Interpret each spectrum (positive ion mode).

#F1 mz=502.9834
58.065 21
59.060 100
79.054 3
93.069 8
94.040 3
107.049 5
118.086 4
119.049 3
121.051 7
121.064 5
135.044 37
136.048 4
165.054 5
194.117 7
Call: Low-mass fragments fit 107.049 C7H7O+, 59.060 C2H7N2+, 58.065 C3H8N+. Retention 266 s.

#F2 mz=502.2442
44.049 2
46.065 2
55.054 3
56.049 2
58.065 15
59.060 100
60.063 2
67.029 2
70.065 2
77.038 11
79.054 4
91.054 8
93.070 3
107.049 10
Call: Candidate ion formulas, none certain: C28H32N5O4+ (score 0.13, explains 67%). Low-mass fragments fit 107.049 C7H7O+, 91.054 C7H7+, 77.038 C6H5+, 59.060 C2H7N2+, 58.065 C3H8N+. Retention 284 s.

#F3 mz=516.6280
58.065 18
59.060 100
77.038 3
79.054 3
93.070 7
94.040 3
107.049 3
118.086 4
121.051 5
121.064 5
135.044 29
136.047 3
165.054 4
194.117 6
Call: Low-mass fragments fit 93.070 C7H9+, 59.060 C2H7N2+, 58.065 C3H8N+. Retention 269 s.

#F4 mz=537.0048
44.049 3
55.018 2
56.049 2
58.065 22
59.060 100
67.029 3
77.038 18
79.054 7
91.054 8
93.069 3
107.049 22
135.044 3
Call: Low-mass fragments fit 107.049 C7H7O+, 91.054 C7H7+, 79.054 C6H7+, 77.038 C6H5+, 59.060 C2H7N2+, 58.065 C3H8N+. Retention 270 s.

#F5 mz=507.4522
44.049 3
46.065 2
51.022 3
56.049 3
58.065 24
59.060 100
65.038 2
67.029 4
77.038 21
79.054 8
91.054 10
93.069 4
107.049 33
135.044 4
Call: Candidate ion formulas, none certain: C31H59N2O3+ (score 0.46, explains 64%). Low-mass fragments fit 107.049 C7H7O+, 91.054 C7H7+, 77.038 C6H5+, 59.060 C2H7N2+, 58.065 C3H8N+. Retention 267 s.

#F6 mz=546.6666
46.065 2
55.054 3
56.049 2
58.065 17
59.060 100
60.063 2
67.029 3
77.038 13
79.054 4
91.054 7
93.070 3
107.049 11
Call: Low-mass fragments fit 107.049 C7H7O+, 91.054 C7H7+, 77.038 C6H5+, 59.060 C2H7N2+, 58.065 C3H8N+. Retention 283 s.

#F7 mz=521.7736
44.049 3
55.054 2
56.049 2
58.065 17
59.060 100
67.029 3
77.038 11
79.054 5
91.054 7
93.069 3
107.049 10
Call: Low-mass fragments fit 107.049 C7H7O+, 91.054 C7H7+, 77.038 C6H5+, 59.060 C2H7N2+, 58.065 C3H8N+. Retention 280 s.

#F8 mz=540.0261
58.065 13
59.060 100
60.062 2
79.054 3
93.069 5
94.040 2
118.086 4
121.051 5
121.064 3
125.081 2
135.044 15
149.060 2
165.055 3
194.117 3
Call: Low-mass fragments fit 93.069 C7H9+, 59.060 C2H7N2+, 58.065 C3H8N+. Retention 275 s.

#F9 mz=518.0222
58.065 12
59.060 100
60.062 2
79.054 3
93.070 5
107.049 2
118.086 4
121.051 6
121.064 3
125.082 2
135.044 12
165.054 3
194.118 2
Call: Low-mass fragments fit 93.070 C7H9+, 59.060 C2H7N2+, 58.065 C3H8N+. Retention 278 s.

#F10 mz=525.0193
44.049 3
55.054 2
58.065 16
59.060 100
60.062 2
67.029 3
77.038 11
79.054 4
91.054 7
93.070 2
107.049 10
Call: Low-mass fragments fit 107.049 C7H7O+, 91.054 C7H7+, 77.038 C6H5+, 59.060 C2H7N2+, 58.065 C3H8N+. Retention 280 s.

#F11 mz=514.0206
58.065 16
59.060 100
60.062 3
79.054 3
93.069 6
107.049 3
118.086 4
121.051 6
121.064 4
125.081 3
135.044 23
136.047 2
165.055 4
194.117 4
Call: Low-mass fragments fit 59.060 C2H7N2+, 58.065 C3H8N+. Retention 271 s.

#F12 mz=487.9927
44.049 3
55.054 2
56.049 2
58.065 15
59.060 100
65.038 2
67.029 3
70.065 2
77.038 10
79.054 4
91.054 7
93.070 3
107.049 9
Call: Low-mass fragments fit 107.049 C7H7O+, 91.054 C7H7+, 77.038 C6H5+, 59.060 C2H7N2+, 58.065 C3H8N+. Retention 287 s.

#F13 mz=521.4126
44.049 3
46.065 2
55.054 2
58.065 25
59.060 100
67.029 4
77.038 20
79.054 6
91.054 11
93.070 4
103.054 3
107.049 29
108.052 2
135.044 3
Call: Candidate ion formulas, none certain: C31H57N2O2S+ (score 0.13, explains 65%). Low-mass fragments fit 107.049 C7H7O+, 91.054 C7H7+, 77.038 C6H5+, 59.060 C2H7N2+, 58.065 C3H8N+. Retention 268 s.

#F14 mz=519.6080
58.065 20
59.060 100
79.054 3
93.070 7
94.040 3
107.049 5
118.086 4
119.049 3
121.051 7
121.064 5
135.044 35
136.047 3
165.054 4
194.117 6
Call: Low-mass fragments fit 93.070 C7H9+, 59.060 C2H7N2+, 58.065 C3H8N+. Retention 267 s.

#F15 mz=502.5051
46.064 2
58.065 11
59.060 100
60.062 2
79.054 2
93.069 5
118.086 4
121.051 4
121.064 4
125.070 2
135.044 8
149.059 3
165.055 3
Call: Low-mass fragments fit 59.060 C2H7N2+, 58.065 C3H8N+. Retention 285 s.

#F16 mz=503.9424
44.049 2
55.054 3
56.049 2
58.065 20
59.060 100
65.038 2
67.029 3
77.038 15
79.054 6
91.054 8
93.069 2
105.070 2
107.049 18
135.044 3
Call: Low-mass fragments fit 107.049 C7H7O+, 91.054 C7H7+, 77.038 C6H5+, 59.060 C2H7N2+, 58.065 C3H8N+. Retention 272 s.

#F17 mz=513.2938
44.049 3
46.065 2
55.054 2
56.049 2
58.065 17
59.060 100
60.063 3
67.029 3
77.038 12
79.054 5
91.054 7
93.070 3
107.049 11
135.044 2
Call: Low-mass fragments fit 107.049 C7H7O+, 91.054 C7H7+, 77.038 C6H5+, 59.060 C2H7N2+, 58.065 C3H8N+. Retention 276 s.

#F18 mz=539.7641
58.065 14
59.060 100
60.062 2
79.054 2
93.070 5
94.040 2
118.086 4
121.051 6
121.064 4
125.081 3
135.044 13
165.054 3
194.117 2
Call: Low-mass fragments fit 59.060 C2H7N2+, 58.065 C3H8N+. Retention 276 s.

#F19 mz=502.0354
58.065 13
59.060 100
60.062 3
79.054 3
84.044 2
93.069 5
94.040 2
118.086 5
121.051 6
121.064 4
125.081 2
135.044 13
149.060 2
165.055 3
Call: Low-mass fragments fit 59.060 C2H7N2+, 58.065 C3H8N+. Retention 279 s.

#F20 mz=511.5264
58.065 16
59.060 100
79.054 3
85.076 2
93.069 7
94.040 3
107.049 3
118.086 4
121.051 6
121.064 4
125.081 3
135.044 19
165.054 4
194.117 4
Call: Low-mass fragments fit 59.060 C2H7N2+, 58.065 C3H8N+. Retention 272 s.

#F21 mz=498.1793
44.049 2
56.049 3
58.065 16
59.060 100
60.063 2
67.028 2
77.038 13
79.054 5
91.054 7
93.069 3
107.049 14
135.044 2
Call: Low-mass fragments fit 107.049 C7H7O+, 91.054 C7H7+, 79.054 C6H7+, 59.060 C2H7N2+, 58.065 C3H8N+. Retention 273 s.

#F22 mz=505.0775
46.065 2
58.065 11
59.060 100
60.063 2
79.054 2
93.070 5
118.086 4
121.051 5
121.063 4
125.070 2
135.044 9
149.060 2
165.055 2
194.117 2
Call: Low-mass fragments fit 93.070 C7H9+, 59.060 C2H7N2+, 58.065 C3H8N+. Retention 282 s.

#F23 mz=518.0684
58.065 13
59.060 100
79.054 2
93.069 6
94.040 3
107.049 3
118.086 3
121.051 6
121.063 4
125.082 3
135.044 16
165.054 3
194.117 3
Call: Low-mass fragments fit 59.060 C2H7N2+, 58.065 C3H8N+. Retention 273 s.

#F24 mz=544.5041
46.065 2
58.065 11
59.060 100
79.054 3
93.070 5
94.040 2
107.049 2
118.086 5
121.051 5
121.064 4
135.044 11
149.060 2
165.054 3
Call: Low-mass fragments fit 93.070 C7H9+, 59.060 C2H7N2+, 58.065 C3H8N+. Retention 281 s.

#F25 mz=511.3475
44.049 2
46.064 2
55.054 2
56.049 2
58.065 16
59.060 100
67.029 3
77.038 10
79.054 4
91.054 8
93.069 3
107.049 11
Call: Low-mass fragments fit 107.049 C7H7O+, 91.054 C7H7+, 77.038 C6H5+, 59.060 C2H7N2+, 58.065 C3H8N+. Retention 282 s.

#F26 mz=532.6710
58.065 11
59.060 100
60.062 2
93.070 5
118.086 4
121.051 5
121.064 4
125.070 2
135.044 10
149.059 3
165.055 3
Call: Low-mass fragments fit 93.070 C7H9+, 59.060 C2H7N2+, 58.065 C3H8N+. Retention 283 s.

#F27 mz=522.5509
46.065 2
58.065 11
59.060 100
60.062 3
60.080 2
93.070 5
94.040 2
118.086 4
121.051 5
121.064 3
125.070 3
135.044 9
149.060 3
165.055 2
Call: Low-mass fragments fit 59.060 C2H7N2+, 58.065 C3H8N+. Retention 285 s.

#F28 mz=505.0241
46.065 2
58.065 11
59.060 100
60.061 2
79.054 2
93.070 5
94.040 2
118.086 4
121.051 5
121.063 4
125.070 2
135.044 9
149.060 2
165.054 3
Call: Low-mass fragments fit 59.060 C2H7N2+, 58.065 C3H8N+. Retention 282 s.

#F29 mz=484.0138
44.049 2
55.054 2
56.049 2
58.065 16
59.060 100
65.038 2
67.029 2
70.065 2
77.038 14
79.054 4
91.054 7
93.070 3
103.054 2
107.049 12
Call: Low-mass fragments fit 107.049 C7H7O+, 91.054 C7H7+, 77.038 C6H5+, 59.060 C2H7N2+, 58.065 C3H8N+. Retention 278 s.

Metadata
Source given for the study: Water
Method: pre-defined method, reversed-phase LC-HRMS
Material: drinking water passive sampler extract
Accession: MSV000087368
